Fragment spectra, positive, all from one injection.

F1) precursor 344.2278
89.0597:999[C4H9O2+] 133.0859:626 327.2018:290[C14H31O8+ (NH3 lost)] 72.0810:222 116.0705:187 136.0756:165 70.0655:141 177.1119:132[C8H17O4+] 299.0770:125 233.0698:125 232.9280:122 215.0589:121 87.0442:119[C4H7O2+] 183.1126:118 118.0860:107 86.0964:105 182.1289:95 130.0862:92 84.0808:79 317.0216:73 265.1548:71 238.1293:51 210.1237:51 83.0606:49 255.0496:47 231.0982:29 103.0389:29 107.0491:28
Assignment: Ion formula probably C14H34NO8+. Retention 50 s.

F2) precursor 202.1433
184.1332:999[C10H18NO2+ (H2O lost)] 156.1383:403[C9H18NO+ (CH2O2 lost)] 86.0965:390[C5H12N+] 84.9598:372 56.9652:348 202.1437:262[precursor] 156.1747:250 139.0516:154 184.9693:152 178.9687:120 156.1022:115[C8H14NO2+ (C2H6O lost)] 107.0491:110[C7H7O+ (C3H13NO2 lost)] 70.0655:106[C4H8N+] 95.0493:103[C6H7O+] 72.0809:91[C4H10N+] 132.1021:88[C6H14NO2+ (C4H6O lost)] 175.0278:84 84.0807:82[C5H10N+] 69.0702:78[C5H9+] 184.0970:77 160.0756:76 196.9779:76 84.0445:73[C4H6NO+] 157.0173:67 55.0548:67[C4H7+] 102.0915:66[C5H12NO+] 81.0700:65[C6H9+] 114.0913:62[C6H12NO+ (C4H8O2 lost)]
Assignment: Ion C10H20NO3+, likely [M+H]+ of C10H19NO3; structure open. Retention 51 s.

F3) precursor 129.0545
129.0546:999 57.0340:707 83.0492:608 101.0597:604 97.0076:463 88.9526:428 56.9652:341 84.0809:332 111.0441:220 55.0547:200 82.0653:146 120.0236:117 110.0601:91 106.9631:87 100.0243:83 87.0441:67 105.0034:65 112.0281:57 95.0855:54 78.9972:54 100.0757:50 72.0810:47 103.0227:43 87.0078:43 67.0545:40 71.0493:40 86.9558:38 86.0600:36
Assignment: Losses from the precursor: H2O to 111.0441, CO to 101.0597, CH2O2 to 83.0492, C2H2O3 to 55.0547. Low-mass fragments fit 87.0441 C4H7O2+, 87.0078 C3H3O3+, 71.0493 C4H7O+, 67.0545 C5H7+, 57.0340 C3H5O+, 55.0547 C4H7+. No formula scored well. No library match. Retention 52 s.

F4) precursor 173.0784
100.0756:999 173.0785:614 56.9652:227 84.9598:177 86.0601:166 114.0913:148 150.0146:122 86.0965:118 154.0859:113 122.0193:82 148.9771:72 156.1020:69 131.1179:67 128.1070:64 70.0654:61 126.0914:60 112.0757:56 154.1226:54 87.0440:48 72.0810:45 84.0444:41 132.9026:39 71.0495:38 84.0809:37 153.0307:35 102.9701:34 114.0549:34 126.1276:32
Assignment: Low-mass fragments fit 70.0654 C4H8N+. No formula scored well. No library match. Retention 53 s.

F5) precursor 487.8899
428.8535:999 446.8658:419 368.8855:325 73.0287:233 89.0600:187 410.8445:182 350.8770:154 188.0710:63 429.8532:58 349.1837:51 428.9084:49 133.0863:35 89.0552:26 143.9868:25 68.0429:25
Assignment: Likely inorganic or metal-containing ion. Retention 53 s.

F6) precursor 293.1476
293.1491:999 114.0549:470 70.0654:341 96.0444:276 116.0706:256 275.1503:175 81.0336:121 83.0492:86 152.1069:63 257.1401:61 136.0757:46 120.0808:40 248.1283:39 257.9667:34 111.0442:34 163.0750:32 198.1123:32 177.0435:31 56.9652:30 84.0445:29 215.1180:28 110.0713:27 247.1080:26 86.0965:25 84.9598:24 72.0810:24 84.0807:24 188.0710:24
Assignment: Low-mass fragments fit 120.0808 C8H10N+, 116.0706 C5H10NO2+, 114.0549 C5H8NO2+, 86.0965 C5H12N+, 84.0807 C5H10N+, 84.0445 C4H6NO+, 81.0336 C5H5O+, 72.0810 C4H10N+, 70.0654 C4H8N+. Commonly read as 70.0654 (proline immonium), though other structures fit. No formula scored well. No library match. Retention 54 s.

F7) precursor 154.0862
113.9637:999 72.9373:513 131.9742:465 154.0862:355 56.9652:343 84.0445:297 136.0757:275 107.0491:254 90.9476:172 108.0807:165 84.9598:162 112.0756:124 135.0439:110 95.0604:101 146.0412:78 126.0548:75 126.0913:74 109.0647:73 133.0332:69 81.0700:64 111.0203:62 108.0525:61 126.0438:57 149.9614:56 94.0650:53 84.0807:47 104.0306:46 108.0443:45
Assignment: Composition C8H12NO2+; not identified further. This scan alone may not settle the call. Some main peaks are unassigned, so the spectrum may be mixed. Retention 54 s.

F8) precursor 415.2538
89.0597:999[C4H9O2+] 133.0859:451 378.8721:153 177.1119:125[C8H17O4+] 368.8824:75 70.0654:71 87.0439:55[C4H7O2+] 73.0286:52[C3H5O2+] 86.0964:49 371.2296:39 131.0704:24 379.8685:24 166.0976:24 396.8817:22 72.0810:21 350.8749:21 188.0699:20 175.1477:20 107.0700:20
Assignment: [M+H]+ of C18H38O10; probably Nonaethylene glycol, OCCOCCOCCOCCOCCOCCOCCOCCOCCO or a near isomer. Retention 55 s.
Ranked candidates for C18H38O10 [M+H]+: Nonaethylene glycol, OCCOCCOCCOCCOCCOCCOCCOCCOCCO: 42% | not listed: 58%

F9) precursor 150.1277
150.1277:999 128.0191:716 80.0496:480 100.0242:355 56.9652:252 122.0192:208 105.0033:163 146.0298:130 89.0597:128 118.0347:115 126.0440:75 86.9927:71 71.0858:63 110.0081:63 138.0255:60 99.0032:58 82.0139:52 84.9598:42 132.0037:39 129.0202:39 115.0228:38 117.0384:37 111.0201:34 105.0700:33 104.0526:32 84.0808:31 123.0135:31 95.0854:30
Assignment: Ion formula probably C10H16N+. Some main peaks are unassigned, so the spectrum may be mixed. Retention 56 s.

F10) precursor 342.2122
103.0390:999[C4H7O3+] 89.0597:644[C4H9O2+] 297.1537:635[C12H25O8+ (C2H7N lost)] 133.0860:394 87.0441:290[C4H7O2+] 131.0701:250[C6H11O3+] 177.1127:203[C8H17O4+] 279.1430:149[C12H23O7+ (C2H9NO lost)] 175.0969:137[C8H15O4+] 251.1488:135[C11H23O6+ (C3H9NO2 lost)] 147.0652:132[C6H11O4+] 314.8802:121 269.1586:102[C11H25O7+ (C3H7NO lost)] 191.0923:93 301.1250:93 163.0965:92[C7H15O4+] 70.0654:81 239.0858:78 103.0751:73[C5H11O2+] 342.2074:72 59.0494:65[C3H7O+] 84.0805:63 265.1529:59 165.1115:49[C7H17O4+] 81.0333:49[C5H5O+] 151.0337:46 215.0583:45 235.1162:44
Assignment: Tentatively CCOC(=O)COCCOCCOCCOCCOCCO or a related isomer (C14H28O8, [M+NH4]+). Retention 56 s.
Ranked candidates for C14H28O8 [M+NH4]+: CCOC(=O)COCCOCCOCCOCCOCCO: 42% | not listed: 58%

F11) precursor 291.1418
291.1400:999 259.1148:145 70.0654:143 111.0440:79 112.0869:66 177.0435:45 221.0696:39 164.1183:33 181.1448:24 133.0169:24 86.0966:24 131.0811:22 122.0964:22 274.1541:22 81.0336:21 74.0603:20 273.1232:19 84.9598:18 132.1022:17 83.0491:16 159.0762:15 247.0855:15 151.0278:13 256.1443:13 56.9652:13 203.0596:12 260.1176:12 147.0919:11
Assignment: Losses from the precursor: CH4O to 259.1148. Low-mass fragments fit 159.0762 C6H11N2O3+, 147.0919 C9H11N2+, 132.1022 C6H14NO2+, 131.0811 C5H11N2O2+, 122.0964 C8H12N+, 86.0966 C5H12N+, 74.0603 C3H8NO+, 70.0654 C4H8N+. Commonly read as 86.0966 (leucine or isoleucine immonium), 70.0654 (proline immonium), though other structures fit. No formula scored well. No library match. Retention 57 s.

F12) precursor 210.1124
210.1120:999[precursor] 96.0443:784[C5H6NO+] 186.9648:314 197.0557:267 62.0604:258[C2H8NO+] 107.0491:255[C7H7O+] 192.1010:215[C11H14NO2+ (H2O lost)] 84.9598:183 164.1069:158[C10H14NO+ (CH2O2 lost)] 150.0913:133[C9H12NO+ (C2H4O2 lost)] 201.0068:129 169.0609:127 56.9652:125 124.0757:106[C7H10NO+ (C4H6O2 lost)] 140.0342:105[C6H6NO3+ (C5H10 lost)] 86.0965:97[C5H12N+] 87.0441:82[C4H7O2+] 69.0702:78[C5H9+] 164.0705:77[C9H10NO2+ (C2H6O lost)] 146.0963:77[C10H12N+ (CH2O2 + H2O lost)] 70.0654:76[C4H8N+] 176.9808:73 109.0760:64 136.0758:56[C8H10NO+ (C3H6O2 lost)] 97.0478:54 121.0645:50[C8H9O+ (C3H7NO2 lost)] 72.0810:49[C4H10N+] 182.9961:49
Assignment: Ion C11H16NO3+, likely [M+H]+ of C11H15NO3; structure open. Retention 57 s.

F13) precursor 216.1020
121.0648:999[C8H9O+ (C5H5NO lost)] 96.0443:255[C5H6NO+] 216.1023:185[precursor] 170.1539:63 84.9597:59 122.0680:41 93.0698:39 72.0810:29
Assignment: Ion C13H14NO2+, likely [M+H]+ of C13H13NO2; structure open. Retention 57 s.

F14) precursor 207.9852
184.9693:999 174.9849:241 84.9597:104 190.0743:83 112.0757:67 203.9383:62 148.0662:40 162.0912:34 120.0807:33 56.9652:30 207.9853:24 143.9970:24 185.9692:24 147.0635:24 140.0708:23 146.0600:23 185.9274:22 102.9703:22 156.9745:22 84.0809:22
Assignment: Likely inorganic or metal-containing ion. Retention 58 s.

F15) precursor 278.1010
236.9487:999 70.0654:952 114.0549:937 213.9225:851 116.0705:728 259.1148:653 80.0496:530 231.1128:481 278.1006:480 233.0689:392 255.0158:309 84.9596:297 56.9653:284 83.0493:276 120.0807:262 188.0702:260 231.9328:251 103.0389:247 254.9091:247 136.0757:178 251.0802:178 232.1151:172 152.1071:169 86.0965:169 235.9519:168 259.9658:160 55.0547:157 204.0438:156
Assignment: Low-mass fragments fit 152.1071 C9H14NO+, 120.0807 C8H10N+, 116.0705 C5H10NO2+, 114.0549 C5H8NO2+, 103.0389 C4H7O3+, 86.0965 C5H12N+, 83.0493 C5H7O+, 80.0496 C5H6N+, 70.0654 C4H8N+, 55.0547 C4H7+. Commonly read as 120.0807 (phenylalanine immonium), 86.0965 (leucine or isoleucine immonium), 70.0654 (proline immonium), though other structures fit. No formula scored well. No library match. Retention 58 s.

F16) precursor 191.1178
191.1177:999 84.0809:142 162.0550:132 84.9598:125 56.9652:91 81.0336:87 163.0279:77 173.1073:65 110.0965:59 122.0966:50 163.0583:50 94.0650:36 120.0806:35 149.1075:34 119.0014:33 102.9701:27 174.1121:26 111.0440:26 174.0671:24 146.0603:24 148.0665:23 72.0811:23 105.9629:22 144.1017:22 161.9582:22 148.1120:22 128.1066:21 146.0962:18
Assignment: Ion formula probably C11H15N2O+. Retention 58 s.

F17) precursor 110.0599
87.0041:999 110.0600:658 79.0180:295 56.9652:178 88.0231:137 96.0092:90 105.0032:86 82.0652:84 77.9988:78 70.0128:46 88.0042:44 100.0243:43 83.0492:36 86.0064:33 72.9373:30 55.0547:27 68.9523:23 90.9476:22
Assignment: Ion formula probably C6H8NO+. This scan alone may not settle the call. Some main peaks are unassigned, so the spectrum may be mixed. Retention 59 s.

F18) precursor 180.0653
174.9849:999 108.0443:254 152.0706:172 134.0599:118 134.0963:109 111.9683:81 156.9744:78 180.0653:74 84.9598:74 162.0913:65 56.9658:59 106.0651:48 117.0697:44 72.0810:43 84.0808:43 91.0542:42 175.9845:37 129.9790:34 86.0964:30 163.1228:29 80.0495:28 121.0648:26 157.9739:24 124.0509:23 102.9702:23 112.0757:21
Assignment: Ion formula probably C9H10NO3+. Some main peaks are unassigned, so the spectrum may be mixed. Retention 59 s.

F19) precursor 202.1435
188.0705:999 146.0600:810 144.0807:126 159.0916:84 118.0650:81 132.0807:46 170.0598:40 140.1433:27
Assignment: Composition C10H20NO3+; not identified further. This scan alone may not settle the call. Some main peaks are unassigned, so the spectrum may be mixed. Retention 59 s.

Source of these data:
Organism or sample type: Homo sapiens
Mass spectrometer: Q Exactive
Study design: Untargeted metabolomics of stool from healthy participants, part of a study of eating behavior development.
Material: stool
Extract: ethanol-water (9:1)
Clinical group: healthy
Method: C18 RP-UHPLC, Q Exactive, positive mode
Study: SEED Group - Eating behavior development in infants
